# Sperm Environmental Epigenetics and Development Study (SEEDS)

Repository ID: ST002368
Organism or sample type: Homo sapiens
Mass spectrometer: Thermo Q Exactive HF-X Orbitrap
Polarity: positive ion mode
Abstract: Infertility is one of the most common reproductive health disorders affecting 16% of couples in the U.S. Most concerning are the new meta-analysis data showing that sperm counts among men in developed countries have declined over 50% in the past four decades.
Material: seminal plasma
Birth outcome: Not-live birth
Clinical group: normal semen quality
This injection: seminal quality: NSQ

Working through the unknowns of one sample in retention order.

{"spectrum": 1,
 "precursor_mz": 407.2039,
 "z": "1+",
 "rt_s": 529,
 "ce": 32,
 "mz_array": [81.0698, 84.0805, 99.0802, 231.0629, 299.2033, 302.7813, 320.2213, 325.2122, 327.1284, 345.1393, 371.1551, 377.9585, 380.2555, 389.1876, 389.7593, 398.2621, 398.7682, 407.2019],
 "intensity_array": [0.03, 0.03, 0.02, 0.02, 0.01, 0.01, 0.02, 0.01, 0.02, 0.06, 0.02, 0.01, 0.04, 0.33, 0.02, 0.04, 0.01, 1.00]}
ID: Best ion formula, uncertain: C20H32NaO7+. This ion alone may not settle the call.

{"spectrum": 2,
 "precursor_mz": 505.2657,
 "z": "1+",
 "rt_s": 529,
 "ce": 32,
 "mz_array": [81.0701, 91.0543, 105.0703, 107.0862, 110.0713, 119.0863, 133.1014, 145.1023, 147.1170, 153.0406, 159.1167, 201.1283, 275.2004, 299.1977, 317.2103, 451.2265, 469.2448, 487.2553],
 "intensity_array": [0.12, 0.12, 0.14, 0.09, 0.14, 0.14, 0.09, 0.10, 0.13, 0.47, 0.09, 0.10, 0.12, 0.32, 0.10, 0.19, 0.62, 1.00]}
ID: C25H37N4O7+; most likely C25H36N4O7 as [M+H]+. No structure assigned.
Annotated peaks: m/z 81.0701 C6H9+; m/z 91.0543 C7H7+; m/z 105.0703 C8H9+; m/z 107.0862 C8H11+; m/z 110.0713 C5H8N3+; m/z 119.0863 C9H11+; m/z 133.1014 C10H13+; m/z 145.1023 C11H13+; m/z 147.1170 C11H15+; m/z 153.0406 C5H5N4O2+; m/z 159.1167 C12H15+; m/z 201.1283 C14H17O+; m/z 275.2004 C18H27O2+; m/z 299.1977 C15H27N2O4+; m/z 469.2448 C25H33N4O5+ loss of 2 H2O; m/z 487.2553 C25H35N4O6+ loss of H2O

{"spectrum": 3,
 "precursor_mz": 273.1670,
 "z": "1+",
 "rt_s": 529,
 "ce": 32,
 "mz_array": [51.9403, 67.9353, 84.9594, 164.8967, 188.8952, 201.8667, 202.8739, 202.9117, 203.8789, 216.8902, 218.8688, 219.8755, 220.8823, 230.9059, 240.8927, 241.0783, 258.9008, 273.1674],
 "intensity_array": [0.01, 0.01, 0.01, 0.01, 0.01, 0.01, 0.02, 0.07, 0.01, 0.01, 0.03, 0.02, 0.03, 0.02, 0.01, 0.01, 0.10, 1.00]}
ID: Reads as inorganic or metal-containing ion.

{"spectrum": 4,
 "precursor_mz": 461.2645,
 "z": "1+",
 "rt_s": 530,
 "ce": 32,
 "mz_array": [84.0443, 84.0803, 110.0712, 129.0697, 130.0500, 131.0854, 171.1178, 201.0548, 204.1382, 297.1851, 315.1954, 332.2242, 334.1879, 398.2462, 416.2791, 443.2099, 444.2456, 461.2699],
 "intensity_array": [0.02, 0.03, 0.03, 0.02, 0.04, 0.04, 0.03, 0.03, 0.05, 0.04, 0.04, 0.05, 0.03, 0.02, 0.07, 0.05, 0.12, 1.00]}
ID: Fragments with one fitting formula: 131.0854 C10H11+, 130.0500 C5H8NO3+, 129.0697 C10H9+, 110.0712 C5H8N3+, 84.0803 C5H10N+, 84.0443 C4H6NO+. Commonly read as 110.0712 (histidine immonium), 84.0803 (lysine or pipecolate immonium), 84.0443 (glutamate or glutamine fragment), though other structures fit.

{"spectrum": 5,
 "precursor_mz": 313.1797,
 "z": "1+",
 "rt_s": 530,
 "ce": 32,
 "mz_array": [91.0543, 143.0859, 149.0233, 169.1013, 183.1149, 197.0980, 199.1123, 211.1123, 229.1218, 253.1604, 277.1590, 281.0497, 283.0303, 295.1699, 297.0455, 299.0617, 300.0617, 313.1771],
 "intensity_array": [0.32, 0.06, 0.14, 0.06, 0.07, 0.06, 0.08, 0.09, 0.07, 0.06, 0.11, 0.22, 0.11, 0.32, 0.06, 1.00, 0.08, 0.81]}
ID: Precursor loses H2O to 295.1699, 2 H2O to 277.1590. Fragments with one fitting formula: 169.1013 C13H13+, 143.0859 C11H11+, 91.0543 C7H7+. Commonly read as 91.0543 (benzyl or tropylium), though other structures fit.

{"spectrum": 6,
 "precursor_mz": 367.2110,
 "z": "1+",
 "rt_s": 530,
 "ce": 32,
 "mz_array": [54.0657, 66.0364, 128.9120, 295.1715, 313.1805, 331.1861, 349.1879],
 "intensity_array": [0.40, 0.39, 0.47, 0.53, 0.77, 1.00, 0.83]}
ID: C20H31O6+; most likely C20H30O6 as [M+H]+. No structure assigned.

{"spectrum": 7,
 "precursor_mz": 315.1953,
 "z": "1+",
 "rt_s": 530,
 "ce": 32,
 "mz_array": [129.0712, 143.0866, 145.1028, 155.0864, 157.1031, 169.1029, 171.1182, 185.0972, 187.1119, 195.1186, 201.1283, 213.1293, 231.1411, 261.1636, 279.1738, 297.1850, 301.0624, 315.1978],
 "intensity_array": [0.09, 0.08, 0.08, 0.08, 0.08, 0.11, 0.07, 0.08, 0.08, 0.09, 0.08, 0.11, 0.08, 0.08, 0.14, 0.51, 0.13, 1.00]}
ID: Precursor loses H2O to 297.1850, 2 H2O to 279.1738, 3 H2O to 261.1636. Ranked ion formulas (unconfirmed): C20H27O3+, score 0.95. If C20H27O3+: fragment formulas: 297.1850 C20H25O2+, 279.1738 C20H23O+, 261.1636 C20H21+, 201.1283 C14H17O+, 187.1119 C13H15O+, 185.0972 C13H13O+, 155.0864 C12H11+, 143.0866 C11H11+.

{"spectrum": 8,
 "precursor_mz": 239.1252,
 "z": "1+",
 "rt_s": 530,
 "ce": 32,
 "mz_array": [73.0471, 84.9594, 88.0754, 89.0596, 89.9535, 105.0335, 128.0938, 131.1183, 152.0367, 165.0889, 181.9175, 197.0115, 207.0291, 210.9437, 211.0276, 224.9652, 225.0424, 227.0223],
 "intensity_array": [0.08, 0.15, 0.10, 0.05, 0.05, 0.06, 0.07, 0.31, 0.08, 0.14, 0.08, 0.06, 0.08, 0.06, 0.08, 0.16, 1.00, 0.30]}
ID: Reads as siloxane background ion. The spectrum may be mixed.

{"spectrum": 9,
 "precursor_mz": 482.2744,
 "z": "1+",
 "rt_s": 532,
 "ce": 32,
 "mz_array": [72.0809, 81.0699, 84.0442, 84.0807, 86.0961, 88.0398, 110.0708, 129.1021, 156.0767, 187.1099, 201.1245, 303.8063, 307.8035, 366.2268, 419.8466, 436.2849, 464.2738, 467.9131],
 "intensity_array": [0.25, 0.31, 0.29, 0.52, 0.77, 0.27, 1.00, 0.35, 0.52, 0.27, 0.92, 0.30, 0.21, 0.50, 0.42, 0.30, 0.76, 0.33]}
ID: Fragments with one fitting formula: 156.0767 C6H10N3O2+, 129.1021 C6H13N2O+, 88.0398 C3H6NO2+, 86.0961 C5H12N+, 84.0807 C5H10N+, 84.0442 C4H6NO+, 81.0699 C6H9+, 72.0809 C4H10N+. Commonly read as 86.0961 (leucine or isoleucine immonium), 84.0807 (lysine or pipecolate immonium), 84.0442 (glutamate or glutamine fragment), though other structures fit. The spectrum may be mixed.

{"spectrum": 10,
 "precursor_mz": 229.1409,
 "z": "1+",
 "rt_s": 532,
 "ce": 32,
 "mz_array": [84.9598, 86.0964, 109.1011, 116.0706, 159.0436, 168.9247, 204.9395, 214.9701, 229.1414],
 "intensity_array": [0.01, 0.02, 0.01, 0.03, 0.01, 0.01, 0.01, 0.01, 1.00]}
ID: Reads as inorganic or metal-containing ion. A better scan would help confirm this.

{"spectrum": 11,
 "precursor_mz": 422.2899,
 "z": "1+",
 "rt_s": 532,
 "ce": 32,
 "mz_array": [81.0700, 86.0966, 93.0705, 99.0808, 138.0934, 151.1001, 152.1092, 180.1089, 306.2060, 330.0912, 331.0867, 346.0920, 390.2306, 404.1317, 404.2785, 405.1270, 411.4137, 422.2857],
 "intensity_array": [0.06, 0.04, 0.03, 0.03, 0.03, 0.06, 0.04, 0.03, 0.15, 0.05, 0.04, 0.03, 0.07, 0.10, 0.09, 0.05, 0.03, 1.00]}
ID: Precursor loses H2O to 404.2785. Fragments with one fitting formula: 99.0808 C6H11O+, 93.0705 C7H9+, 86.0966 C5H12N+, 81.0700 C6H9+. Commonly read as 86.0966 (leucine or isoleucine immonium), though other structures fit.

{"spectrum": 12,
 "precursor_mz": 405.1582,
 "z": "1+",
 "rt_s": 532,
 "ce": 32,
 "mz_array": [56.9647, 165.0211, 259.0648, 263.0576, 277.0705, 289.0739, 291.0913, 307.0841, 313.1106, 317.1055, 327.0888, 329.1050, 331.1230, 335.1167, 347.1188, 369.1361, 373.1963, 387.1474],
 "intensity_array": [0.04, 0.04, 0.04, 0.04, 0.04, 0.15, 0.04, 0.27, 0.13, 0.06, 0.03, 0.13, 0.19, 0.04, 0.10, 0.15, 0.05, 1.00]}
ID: Precursor loses H2O to 387.1474. The spectrum may be mixed.

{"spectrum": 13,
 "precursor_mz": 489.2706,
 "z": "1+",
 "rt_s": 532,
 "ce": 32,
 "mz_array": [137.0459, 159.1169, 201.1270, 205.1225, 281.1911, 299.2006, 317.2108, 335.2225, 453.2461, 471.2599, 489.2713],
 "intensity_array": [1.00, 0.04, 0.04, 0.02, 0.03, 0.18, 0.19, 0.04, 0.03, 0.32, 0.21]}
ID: Best ion formula, uncertain: C25H37N4O6+.
Annotated peaks: m/z 137.0459 C5H5N4O+; m/z 159.1169 C12H15+; m/z 299.2006 C20H27O2+; m/z 317.2108 C20H29O3+; m/z 471.2599 C25H35N4O5+ loss of H2O; m/z 489.2713 precursor

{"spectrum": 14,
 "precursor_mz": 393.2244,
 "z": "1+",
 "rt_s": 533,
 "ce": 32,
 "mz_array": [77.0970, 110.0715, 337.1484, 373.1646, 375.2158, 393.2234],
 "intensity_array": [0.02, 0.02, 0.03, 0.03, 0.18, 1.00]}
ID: Best ion formula, uncertain: C20H34NaO6+.
Annotated peaks: m/z 375.2158 C20H32NaO5+ loss of H2O; m/z 393.2234 precursor
Structure candidates for C20H34O6 [M+Na]+, most likely first: grayanotoxin III, CC1(O)CC23CC(O)C4(O)C(CC(O)C4(C)C)C(C)(O)C2CCC1C3O (0.40); Kalmanol, CC1(O)CC2(O)CC(O)C3(O)C(CC(O)C3(C)C)C(C)(O)C3CCC1C32 (0.05); none of these (0.55)

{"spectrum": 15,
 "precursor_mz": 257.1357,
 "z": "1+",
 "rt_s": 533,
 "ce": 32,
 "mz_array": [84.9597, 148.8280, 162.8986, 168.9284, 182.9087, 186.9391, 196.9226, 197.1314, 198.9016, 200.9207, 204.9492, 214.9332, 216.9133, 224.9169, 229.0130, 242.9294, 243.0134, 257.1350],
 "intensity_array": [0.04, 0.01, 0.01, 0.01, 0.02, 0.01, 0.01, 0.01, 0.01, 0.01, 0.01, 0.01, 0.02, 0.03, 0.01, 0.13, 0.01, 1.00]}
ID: Reads as inorganic or metal-containing ion. The spectrum may be mixed.

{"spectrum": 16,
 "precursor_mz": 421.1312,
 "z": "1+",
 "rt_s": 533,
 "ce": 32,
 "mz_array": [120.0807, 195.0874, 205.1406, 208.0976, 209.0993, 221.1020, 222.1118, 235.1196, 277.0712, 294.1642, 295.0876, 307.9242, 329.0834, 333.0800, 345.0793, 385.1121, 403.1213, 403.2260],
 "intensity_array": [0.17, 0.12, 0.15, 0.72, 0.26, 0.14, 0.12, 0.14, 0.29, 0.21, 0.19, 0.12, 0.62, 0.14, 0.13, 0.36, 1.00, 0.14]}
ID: Precursor loses H2O to 403.1213. Fragments with one fitting formula: 120.0807 C8H10N+. Commonly read as 120.0807 (phenylalanine immonium), though other structures fit. The spectrum may be mixed.

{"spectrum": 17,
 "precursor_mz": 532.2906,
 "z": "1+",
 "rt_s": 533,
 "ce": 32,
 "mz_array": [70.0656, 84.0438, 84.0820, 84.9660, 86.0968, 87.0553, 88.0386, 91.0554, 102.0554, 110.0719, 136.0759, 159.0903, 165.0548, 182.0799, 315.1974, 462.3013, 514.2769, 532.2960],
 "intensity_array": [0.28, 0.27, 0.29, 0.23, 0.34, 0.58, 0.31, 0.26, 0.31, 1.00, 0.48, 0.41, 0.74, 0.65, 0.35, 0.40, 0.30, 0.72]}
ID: Fragments with one fitting formula: 136.0759 C8H10NO+, 102.0554 C4H8NO2+, 87.0553 C3H7N2O+, 86.0968 C5H12N+, 70.0656 C4H8N+. Commonly read as 136.0759 (tyrosine immonium), 86.0968 (leucine or isoleucine immonium), 70.0656 (proline immonium), though other structures fit.

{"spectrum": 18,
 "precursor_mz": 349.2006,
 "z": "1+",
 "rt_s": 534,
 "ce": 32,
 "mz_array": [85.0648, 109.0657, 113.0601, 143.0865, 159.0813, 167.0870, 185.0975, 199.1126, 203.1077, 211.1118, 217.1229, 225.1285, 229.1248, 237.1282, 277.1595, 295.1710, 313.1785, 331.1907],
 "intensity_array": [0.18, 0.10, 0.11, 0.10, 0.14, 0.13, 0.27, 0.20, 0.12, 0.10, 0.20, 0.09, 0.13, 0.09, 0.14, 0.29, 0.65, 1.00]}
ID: Precursor loses H2O to 331.1907. Fragments with one fitting formula: 113.0601 C6H9O2+, 85.0648 C5H9O+.

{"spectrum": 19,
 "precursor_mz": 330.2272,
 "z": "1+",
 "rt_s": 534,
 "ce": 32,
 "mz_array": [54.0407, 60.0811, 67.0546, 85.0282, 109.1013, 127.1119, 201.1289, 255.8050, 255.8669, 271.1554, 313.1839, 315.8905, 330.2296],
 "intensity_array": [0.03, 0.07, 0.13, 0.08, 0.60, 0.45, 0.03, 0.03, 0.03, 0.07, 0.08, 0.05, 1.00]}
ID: C17H32NO5+; most likely C17H31NO5 as [M+H]+. No structure assigned.
Annotated peaks: m/z 60.0811 C3H10N+; m/z 67.0546 C5H7+; m/z 85.0282 C4H5O2+; m/z 109.1013 C8H13+; m/z 127.1119 C8H15O+; m/z 330.2296 precursor

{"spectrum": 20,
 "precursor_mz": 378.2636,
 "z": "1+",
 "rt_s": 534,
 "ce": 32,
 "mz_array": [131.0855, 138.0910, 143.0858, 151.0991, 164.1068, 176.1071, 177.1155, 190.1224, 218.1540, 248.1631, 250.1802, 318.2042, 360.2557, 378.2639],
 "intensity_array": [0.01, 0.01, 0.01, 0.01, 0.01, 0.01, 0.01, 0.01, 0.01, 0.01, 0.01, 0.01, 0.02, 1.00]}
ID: The ion is C22H36NO4+.
Annotated peaks: m/z 131.0855 C10H11+; m/z 138.0910 C8H12NO+; m/z 143.0858 C11H11+; m/z 151.0991 C9H13NO+•; m/z 164.1068 C10H14NO+; m/z 176.1071 C11H14NO+; m/z 177.1155 C11H15NO+•; m/z 190.1224 C12H16NO+; m/z 218.1540 C14H20NO+; m/z 250.1802 C15H24NO2+; m/z 378.2639 precursor

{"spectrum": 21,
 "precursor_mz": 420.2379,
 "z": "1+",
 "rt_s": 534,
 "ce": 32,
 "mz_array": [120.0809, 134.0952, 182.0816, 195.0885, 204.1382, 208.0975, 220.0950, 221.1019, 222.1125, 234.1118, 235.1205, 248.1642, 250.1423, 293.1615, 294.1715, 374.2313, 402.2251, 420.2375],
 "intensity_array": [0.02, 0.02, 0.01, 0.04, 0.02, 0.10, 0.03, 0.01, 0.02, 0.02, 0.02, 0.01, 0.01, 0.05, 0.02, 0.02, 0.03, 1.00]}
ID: C23H34NO6+; most likely C23H33NO6 as [M+H]+. No structure assigned.
Annotated peaks: m/z 120.0809 C8H10N+; m/z 182.0816 C9H12NO3+; m/z 195.0885 C10H13NO3+•; m/z 204.1382 C13H18NO+; m/z 208.0975 C11H14NO3+; m/z 221.1019 C9H17O6+; m/z 222.1125 C12H16NO3+; m/z 234.1118 C13H16NO3+; m/z 235.1205 C13H17NO3+•; m/z 248.1642 C15H22NO2+; m/z 293.1615 C16H23NO4+•; m/z 420.2375 precursor

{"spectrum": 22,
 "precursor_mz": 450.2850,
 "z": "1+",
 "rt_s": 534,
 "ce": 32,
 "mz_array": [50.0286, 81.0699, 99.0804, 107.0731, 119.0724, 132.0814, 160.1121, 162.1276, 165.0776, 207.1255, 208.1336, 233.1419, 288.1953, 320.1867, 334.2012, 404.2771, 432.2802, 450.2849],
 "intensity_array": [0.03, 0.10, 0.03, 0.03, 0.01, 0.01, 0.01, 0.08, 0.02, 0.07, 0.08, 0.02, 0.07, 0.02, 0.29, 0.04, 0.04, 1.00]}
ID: Best ion formula, uncertain: C25H40NO6+.
Annotated peaks: m/z 81.0699 C6H9+; m/z 99.0804 C6H11O+; m/z 107.0731 C7H9N+•; m/z 132.0814 C9H10N+; m/z 160.1121 C11H14N+; m/z 162.1276 C11H16N+; m/z 207.1255 C12H17NO2+•; m/z 208.1336 C12H18NO2+; m/z 288.1953 C18H26NO2+; m/z 320.1867 C18H26NO4+; m/z 334.2012 C19H28NO4+; m/z 450.2849 precursor

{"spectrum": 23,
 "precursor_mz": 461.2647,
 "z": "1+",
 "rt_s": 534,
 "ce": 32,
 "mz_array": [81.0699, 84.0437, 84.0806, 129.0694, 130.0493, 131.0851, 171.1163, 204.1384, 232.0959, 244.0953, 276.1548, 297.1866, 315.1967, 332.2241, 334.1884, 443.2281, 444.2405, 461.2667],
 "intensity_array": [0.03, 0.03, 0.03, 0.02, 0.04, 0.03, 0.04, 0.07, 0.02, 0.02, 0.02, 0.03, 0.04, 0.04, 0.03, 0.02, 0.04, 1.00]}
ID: C25H37N2O6+; most likely C25H36N2O6 as [M+H]+. No structure assigned.
Annotated peaks: m/z 81.0699 C6H9+; m/z 84.0437 C4H6NO+; m/z 84.0806 C5H10N+; m/z 129.0694 C10H9+; m/z 130.0493 C5H8NO3+; m/z 131.0851 C10H11+; m/z 171.1163 C13H15+; m/z 204.1384 C13H18NO+; m/z 244.0953 C11H16O6+•; m/z 315.1967 C20H27O3+; m/z 332.2241 C23H28N2+•; m/z 334.1884 C18H26N2O4+•; m/z 461.2667 precursor
Structure candidates for C25H36N2O6 [M+H]+, most likely first: Platencin A5, C=C1CC23C=CC(=O)C(C)(CCCC(C)C(=O)NC(CCC(N)=O)C(=O)O)C2CC1CC3O (0.20); NC(=O)CCC(NC(=O)CCCC=CCC1C=CC(=O)C1=CC=CCCCCCO)C(=O)O (in silico) (0.03); none of these (0.77)

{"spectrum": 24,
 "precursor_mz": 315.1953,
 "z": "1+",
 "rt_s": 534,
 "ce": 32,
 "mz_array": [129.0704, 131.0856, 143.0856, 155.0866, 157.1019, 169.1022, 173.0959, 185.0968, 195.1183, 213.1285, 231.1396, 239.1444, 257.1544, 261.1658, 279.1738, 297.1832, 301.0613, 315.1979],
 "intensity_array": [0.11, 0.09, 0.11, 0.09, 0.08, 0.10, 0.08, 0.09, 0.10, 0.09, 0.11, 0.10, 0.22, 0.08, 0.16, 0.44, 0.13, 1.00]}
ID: Precursor loses 2 H2O to 279.1738. Fragments with one fitting formula: 143.0856 C11H11+, 131.0856 C10H11+, 129.0704 C10H9+.

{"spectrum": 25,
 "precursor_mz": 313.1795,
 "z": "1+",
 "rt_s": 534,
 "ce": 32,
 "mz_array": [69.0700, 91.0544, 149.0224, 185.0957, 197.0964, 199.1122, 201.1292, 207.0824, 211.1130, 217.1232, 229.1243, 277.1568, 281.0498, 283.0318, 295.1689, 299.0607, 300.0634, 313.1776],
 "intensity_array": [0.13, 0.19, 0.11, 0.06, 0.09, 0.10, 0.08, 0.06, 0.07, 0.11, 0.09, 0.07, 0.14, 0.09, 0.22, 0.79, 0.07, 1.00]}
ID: Precursor loses H2O to 295.1689. Fragments with one fitting formula: 91.0544 C7H7+, 69.0700 C5H9+. Commonly read as 91.0544 (benzyl or tropylium), though other structures fit.
